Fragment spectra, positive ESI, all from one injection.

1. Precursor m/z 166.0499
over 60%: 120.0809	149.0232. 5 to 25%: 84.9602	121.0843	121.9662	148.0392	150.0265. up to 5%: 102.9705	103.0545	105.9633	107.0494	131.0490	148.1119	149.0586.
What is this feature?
Tentative composition C8H8NO3+. Some main peaks are unassigned, so the spectrum may be mixed. Retention time: 0.6 min.

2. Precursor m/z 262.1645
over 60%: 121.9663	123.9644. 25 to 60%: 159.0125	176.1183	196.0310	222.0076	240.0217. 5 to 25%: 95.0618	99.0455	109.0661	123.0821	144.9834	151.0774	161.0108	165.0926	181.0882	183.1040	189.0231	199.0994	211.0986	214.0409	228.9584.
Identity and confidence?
Tentative composition C12H24NO5+. A better scan would help confirm this. Some main peaks are unassigned, so the spectrum may be mixed. Retention time: 0.7 min.

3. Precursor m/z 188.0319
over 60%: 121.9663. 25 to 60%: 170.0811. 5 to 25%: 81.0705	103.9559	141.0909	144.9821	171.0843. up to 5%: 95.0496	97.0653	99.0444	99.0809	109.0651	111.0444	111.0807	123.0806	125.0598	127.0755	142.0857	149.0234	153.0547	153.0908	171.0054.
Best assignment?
Tentative composition C8H7NNaO3+. This ion alone may not settle the call. Some main peaks are unassigned, so the spectrum may be mixed. Retention time: 0.7 min.

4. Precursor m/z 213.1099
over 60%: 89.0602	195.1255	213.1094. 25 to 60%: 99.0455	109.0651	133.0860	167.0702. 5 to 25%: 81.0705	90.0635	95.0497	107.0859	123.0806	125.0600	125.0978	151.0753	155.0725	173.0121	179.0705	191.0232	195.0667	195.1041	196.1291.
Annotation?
Small ions: 89.0602 C4H9O2+. No confident formula. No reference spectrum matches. Retention time: 0.7 min.

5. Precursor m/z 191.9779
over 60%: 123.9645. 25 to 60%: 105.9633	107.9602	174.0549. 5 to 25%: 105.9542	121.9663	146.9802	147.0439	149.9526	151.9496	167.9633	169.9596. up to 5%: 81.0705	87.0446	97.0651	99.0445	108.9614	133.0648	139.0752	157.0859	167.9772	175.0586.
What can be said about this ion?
Likely inorganic or metal-containing ion. Retention time: 0.7 min.

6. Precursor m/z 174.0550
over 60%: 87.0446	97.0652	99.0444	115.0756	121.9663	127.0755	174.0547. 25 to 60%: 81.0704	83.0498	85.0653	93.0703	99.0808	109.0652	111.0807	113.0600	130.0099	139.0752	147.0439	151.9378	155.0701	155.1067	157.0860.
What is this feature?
The ion is C10H8NO2+. May be an in-source fragment. Some main peaks are unassigned, so the spectrum may be mixed. Retention time: 0.7 min.

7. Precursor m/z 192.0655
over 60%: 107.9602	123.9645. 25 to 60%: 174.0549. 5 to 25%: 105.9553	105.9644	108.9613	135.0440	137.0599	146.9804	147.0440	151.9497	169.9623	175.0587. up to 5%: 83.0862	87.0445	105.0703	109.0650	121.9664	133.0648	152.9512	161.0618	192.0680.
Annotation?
Tentative composition C10H10NO3+. Some main peaks are unassigned, so the spectrum may be mixed. Retention time: 0.7 min.

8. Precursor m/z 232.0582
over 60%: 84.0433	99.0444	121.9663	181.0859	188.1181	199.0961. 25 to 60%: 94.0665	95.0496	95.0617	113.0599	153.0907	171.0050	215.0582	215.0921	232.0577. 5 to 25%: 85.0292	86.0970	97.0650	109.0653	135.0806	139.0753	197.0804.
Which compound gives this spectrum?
The ion is C10H11NNaO4+. This ion alone may not settle the call. Retention time: 0.7 min.

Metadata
Organism listed for the study: Bike
MS platform: Q Exactive
Study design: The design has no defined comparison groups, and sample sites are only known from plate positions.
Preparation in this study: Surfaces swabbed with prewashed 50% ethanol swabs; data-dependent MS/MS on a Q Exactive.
Setting: bike and helmet surfaces
Extract: 50% ethanol swab
Material: swab of bike, helmet or lock surface
Data set: Wide MS Course Human Habitat Group 1
